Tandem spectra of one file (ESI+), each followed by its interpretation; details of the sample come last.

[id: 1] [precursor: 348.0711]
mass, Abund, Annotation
247.878, 30, 
171.982, 37, 
166.088, 39, 
164.999, 42, 
153.061, 61, 
153.041, 39, 
152.057, 983, 
136.990, 27, 
136.062, 999, C5H6N5+
121.087, 31, 
120.082, 39, 
119.033, 53, C4H7O4+
98.985, 152, 
97.029, 28, 
Annotation: Likely 3'-AMP, Nc1ncnc2c1ncn2C1OC(CO)C(OP(=O)(O)O)C1O or a close isomer (C10H14N5O7P, [M+H]+). Likely class: Purine nucleotides. (p = 0.86). RT 0.5 min.
Ranked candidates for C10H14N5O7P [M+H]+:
3'-AMP, Nc1ncnc2c1ncn2C1OC(CO)C(OP(=O)(O)O)C1O: 0.42
2'-Adenylic acid, Nc1ncnc2c1ncn2C1OC(CO)C(O)C1OP(=O)(O)O: 0.14
adenosine 5'-monophosphate, Nc1ncnc2c1ncn2C1OC(COP(=O)(O)O)C(O)C1O: 0.05
something else: 0.39

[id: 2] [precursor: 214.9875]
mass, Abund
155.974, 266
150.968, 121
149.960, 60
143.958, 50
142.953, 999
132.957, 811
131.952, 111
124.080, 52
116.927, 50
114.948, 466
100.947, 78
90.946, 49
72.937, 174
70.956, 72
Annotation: Likely inorganic or metal-containing ion. (p = 0.80). RT 0.7 min.

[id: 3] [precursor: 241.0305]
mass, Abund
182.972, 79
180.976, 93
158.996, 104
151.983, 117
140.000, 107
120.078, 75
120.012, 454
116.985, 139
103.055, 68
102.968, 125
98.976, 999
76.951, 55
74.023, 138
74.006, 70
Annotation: Composition C6H13N2O4S2+; not identified further. A better scan would help confirm this. RT 0.7 min.

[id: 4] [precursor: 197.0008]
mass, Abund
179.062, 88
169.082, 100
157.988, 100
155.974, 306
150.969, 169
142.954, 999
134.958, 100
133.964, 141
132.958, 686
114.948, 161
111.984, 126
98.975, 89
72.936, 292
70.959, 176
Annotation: Likely inorganic or metal-containing ion. (p = 0.80). RT 0.9 min.

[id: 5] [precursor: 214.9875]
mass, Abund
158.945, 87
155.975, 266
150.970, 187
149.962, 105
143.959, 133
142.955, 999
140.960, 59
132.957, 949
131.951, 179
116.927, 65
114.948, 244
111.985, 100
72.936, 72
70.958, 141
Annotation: Likely inorganic or metal-containing ion. (p = 0.80). RT 1.0 min.

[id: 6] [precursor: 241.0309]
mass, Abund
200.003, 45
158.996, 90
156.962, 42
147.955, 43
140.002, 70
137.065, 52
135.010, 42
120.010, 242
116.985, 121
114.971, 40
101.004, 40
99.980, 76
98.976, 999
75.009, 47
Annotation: Composition C6H13N2O4S2+; not identified further. A better scan would help confirm this. RT 1.1 min.

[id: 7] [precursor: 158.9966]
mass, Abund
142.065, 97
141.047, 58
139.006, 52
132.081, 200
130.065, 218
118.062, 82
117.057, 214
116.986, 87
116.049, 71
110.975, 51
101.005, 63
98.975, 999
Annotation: Likely inorganic or metal-containing ion. (p = 0.80). RT 1.6 min.

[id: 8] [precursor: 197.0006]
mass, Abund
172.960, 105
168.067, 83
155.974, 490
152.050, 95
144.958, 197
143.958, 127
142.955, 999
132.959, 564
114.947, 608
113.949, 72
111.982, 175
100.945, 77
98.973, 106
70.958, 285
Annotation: Likely inorganic or metal-containing ion. (p = 0.80). RT 1.7 min.

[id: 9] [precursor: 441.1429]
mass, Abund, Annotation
441.143, 951, C18H25N4O7S+ (precursor)
321.100, 149, 
318.065, 238, C12H16NO7S+
279.092, 128, 
255.108, 117, 
254.102, 446, C12H16NO5+
204.044, 186, 
186.032, 999, 
156.011, 269, C6H6NO2S+
145.049, 141, C6H9O4+
124.087, 380, C6H10N3+
121.052, 110, C7H7NO+•
108.044, 538, C6H6NO+
92.049, 152, C6H6N+
Annotation: Likely Cc1cc(C)nc(NS(=O)(=O)c2ccc(NC3OC(CO)C(O)C(O)C3O)cc2)n1 (C18H24N4O7S, [M+H]+). Likely class: Benzene and substituted derivatives. (p = 0.77). RT 2.1 min.
Ranked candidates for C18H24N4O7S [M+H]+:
Cc1cc(C)nc(NS(=O)(=O)c2ccc(NC3OC(CO)C(O)C(O)C3O)cc2)n1: 0.77
something else: 0.23

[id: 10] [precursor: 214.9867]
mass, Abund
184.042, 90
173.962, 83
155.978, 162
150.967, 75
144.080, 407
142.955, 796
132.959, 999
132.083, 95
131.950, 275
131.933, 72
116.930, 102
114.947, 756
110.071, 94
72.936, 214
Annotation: Likely inorganic or metal-containing ion. (p = 0.80). RT 2.2 min.

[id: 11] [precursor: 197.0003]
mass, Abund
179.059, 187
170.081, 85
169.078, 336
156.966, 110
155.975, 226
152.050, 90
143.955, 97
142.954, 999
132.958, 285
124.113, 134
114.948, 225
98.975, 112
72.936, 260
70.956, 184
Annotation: Likely inorganic or metal-containing ion. (p = 0.80). RT 2.3 min.

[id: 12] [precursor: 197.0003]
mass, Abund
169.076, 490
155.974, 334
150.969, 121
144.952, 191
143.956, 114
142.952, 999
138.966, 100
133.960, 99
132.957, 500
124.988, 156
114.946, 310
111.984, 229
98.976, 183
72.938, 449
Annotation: Likely inorganic or metal-containing ion. (p = 0.80). RT 3.0 min.

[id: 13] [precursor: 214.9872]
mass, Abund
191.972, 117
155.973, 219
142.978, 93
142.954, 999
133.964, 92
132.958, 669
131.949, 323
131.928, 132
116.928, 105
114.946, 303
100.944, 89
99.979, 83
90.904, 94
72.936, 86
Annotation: Likely inorganic or metal-containing ion. (p = 0.80). RT 3.1 min.

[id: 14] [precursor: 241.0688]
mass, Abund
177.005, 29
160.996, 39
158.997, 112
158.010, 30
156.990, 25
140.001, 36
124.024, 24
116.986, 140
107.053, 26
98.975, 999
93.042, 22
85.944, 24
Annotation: Candidate ion formulas, none certain: C5H14N4O5P+, score 0.14. RT 3.3 min.

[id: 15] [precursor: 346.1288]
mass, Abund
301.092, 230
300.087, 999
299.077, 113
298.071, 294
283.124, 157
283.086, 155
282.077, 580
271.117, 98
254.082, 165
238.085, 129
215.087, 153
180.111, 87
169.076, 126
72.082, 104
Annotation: Best ion formula, uncertain: C18H20NO6+. A better scan would help confirm this. RT 3.9 min.

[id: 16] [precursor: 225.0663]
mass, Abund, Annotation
210.082, 64, 
209.058, 65, 
208.057, 163, 
207.055, 766, C13H7N2O+ loss of H2O
181.099, 47, 
181.074, 57, 
180.067, 65, 
179.061, 999, C12H7N2+ loss of CH2O2
153.045, 49, 
152.050, 48, C11H6N+ loss of C2H3NO2
149.030, 45, 
145.006, 48, 
132.999, 48, 
82.979, 52, 
Annotation: C13H8N2O2, seen as [M+H]+; assigned to phenazine-1-carboxylic acid, O=C(O)c1cccc2nc3ccccc3nc12. Likely class: Diazanaphthalenes. A better scan would help confirm this. (p = 0.93). RT 4.5 min.
Ranked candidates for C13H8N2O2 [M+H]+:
phenazine-1-carboxylic acid, O=C(O)c1cccc2nc3ccccc3nc12: 0.93
something else: 0.07

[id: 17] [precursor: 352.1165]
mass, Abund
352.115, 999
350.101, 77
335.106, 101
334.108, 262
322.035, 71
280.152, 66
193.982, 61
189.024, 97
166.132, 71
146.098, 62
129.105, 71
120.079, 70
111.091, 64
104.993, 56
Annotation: Best ion formula, uncertain: C20H18NO5+. A better scan would help confirm this. RT 4.5 min.

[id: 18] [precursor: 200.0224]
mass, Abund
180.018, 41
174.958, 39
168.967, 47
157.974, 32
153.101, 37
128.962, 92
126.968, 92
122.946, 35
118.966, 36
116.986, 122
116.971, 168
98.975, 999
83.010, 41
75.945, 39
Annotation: Likely inorganic or metal-containing ion. (p = 0.80). RT 4.6 min.

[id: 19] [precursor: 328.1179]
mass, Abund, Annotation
300.085, 48, C16H14NO5+ loss of C2H4
285.097, 60, 
284.092, 421, C16H14NO4+ loss of C2H4O
283.078, 116, 
282.076, 999, C16H12NO4+ loss of C2H6O
228.099, 22, 
198.092, 54, C13H12NO+
175.015, 29, 
166.087, 24, 
Annotation: Likely formula C18H17NO5 ([M+H]+, ion C18H18NO5+). (p = 0.71). RT 4.6 min.

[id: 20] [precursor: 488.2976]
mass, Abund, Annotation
488.297, 999, C26H43NNaO6+ (precursor)
472.299, 18, 
471.296, 19, C26H42NNaO5+•
470.287, 101, C26H41NNaO5+ loss of H2O
456.240, 21, 
431.951, 18, 
414.267, 27, 
413.265, 91, C24H38NaO4+ loss of C2H5NO2
412.283, 36, 
397.144, 18, 
197.076, 19, 
179.033, 22, C9H7O4+
145.102, 17, 
107.084, 18, C8H11+
Annotation: Likely formula C26H43NO6 ([M+Na]+, ion C26H43NNaO6+). Likely class: Steroids and steroid derivatives. (p = 0.92). RT 4.7 min.
Ranked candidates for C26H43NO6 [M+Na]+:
CC(CCC(=O)NCC(=O)O)C1CCC2C3(O)CCC4CC(O)CCC4(C)C3CC(O)C12C: 0.06
glycohyocholic acid, CC(CCC(=O)NCC(=O)O)C1CCC2C3C(O)C(O)C4CC(O)CCC4(C)C3CCC12C: 0.05
CC(CCC(=O)NCC(=O)O)C1CCC2C3CC(O)C4(O)CC(O)CCC4(C)C3CCC12C: 0.05
CC(CCC(=O)NCC(=O)O)C1CCC2C3CC(O)C4CC(O)CCC4(C)C3CC(O)C12C: 0.04
CC(CCC=O)C1CCC2C3C(O)CC4CC(O)(NCC(=O)O)CCC4(C)C3CC(O)C12C: 0.04
something else: 0.76

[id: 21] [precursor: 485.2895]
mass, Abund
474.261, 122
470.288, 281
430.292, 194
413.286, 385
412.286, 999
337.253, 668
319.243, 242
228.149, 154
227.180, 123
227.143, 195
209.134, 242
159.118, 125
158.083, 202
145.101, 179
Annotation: Not annotated. RT 4.7 min.

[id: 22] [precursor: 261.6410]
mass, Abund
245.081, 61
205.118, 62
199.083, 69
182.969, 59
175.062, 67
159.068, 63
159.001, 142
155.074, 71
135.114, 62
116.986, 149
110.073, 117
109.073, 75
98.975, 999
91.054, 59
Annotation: Likely inorganic or metal-containing ion. A better scan would help confirm this. (p = 0.77). RT 4.7 min.

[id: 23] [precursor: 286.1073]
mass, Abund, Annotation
269.101, 142, 
268.097, 999, C16H14NO3+ loss of H2O
240.105, 60, 
213.939, 29, 
213.116, 24, 
212.107, 104, C14H14NO+ loss of C2H2O3
200.007, 26, 
196.114, 44, 
184.110, 57, 
175.016, 149, 
172.976, 41, 
159.118, 23, 
153.128, 33, 
149.136, 39, 
Annotation: Likely formula C16H15NO4 ([M+H]+, ion C16H16NO4+). A better scan would help confirm this. (p = 0.78). RT 5.2 min.
Ranked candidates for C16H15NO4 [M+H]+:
Coumarin 343, O=C(O)c1cc2cc3c4c(c2oc1=O)CCCN4CCC3: 0.33
something else: 0.67

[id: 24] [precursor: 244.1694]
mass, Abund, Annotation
244.169, 999, C16H22NO+ (precursor)
184.109, 11, 
173.081, 34, 
172.076, 135, C11H10NO+ loss of C5H12
160.072, 34, 
159.068, 417, C10H9NO+•
158.062, 17, 
146.059, 14, 
121.970, 11, 
120.084, 21, 
102.966, 16, 
100.943, 12, 
98.977, 11, 
86.097, 13, 
Annotation: Likely formula C16H21NO ([M+H]+, ion C16H22NO+). A better scan would help confirm this. (p = 0.88). RT 5.4 min.
Ranked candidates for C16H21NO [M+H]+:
HHQ, CCCCCCCc1cc(=O)c2ccccc2[nH]1: 0.30
2-(5-methylhexyl)-1H-quinolin-4-one, CC(C)CCCCc1cc(=O)c2ccccc2[nH]1: 0.17
something else: 0.53

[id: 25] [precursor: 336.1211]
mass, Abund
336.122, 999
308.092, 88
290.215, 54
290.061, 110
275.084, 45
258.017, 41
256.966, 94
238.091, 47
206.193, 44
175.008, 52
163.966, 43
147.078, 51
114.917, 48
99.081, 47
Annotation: Best ion formula, uncertain: C18H19NNaO4+. A better scan would help confirm this. RT 5.5 min.

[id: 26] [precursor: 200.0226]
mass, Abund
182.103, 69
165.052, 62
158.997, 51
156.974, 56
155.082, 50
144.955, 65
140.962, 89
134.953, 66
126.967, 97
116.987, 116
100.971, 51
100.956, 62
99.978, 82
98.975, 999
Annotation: Likely inorganic or metal-containing ion. (p = 0.80). RT 5.5 min.

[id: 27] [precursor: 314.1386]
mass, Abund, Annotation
269.101, 118, 
268.097, 999, C16H14NO3+ loss of C2H6O
213.113, 24, 
212.106, 104, C14H14NO+
184.113, 31, 
Annotation: Likely Coumarin 314, CCOC(=O)c1cc2cc3c4c(c2oc1=O)CCCN4CCC3 (C18H19NO4, [M+H]+). Likely class: Coumarins and derivatives. (p = 0.87). RT 5.5 min.
Ranked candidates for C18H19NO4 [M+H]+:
Coumarin 314, CCOC(=O)c1cc2cc3c4c(c2oc1=O)CCCN4CCC3: 0.87
something else: 0.13

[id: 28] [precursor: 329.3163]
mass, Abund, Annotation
284.094, 26, 
270.273, 28, 
269.269, 146, 
268.264, 999, C17H34NO+ loss of C2H7NO
211.205, 33, 
111.119, 22, 
98.984, 209, 
95.084, 34, 
85.100, 26, 
Annotation: Tentatively N,N-dimethyl-3-(tetradecanoylamino)propan-1-amine oxide, CCCCCCCCCCCCCC(=O)NCCC[N+](C)(C)[O-] or a related isomer (C19H40N2O2, [M+H]+). (p = 0.69). RT 5.6 min.
Ranked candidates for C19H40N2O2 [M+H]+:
N,N-dimethyl-3-(tetradecanoylamino)propan-1-amine oxide, CCCCCCCCCCCCCC(=O)NCCC[N+](C)(C)[O-]: 0.69
something else: 0.31

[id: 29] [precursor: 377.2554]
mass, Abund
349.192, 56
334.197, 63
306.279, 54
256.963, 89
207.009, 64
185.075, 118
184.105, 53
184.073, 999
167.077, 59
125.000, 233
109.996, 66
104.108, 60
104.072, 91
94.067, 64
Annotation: Unassigned. RT 6.2 min.

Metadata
Instrument: impact
Run details: run type: medium control; setting: static 24-well plate, 37 C; time: 72 h; medium: ASMDM artificial sputum medium
Project: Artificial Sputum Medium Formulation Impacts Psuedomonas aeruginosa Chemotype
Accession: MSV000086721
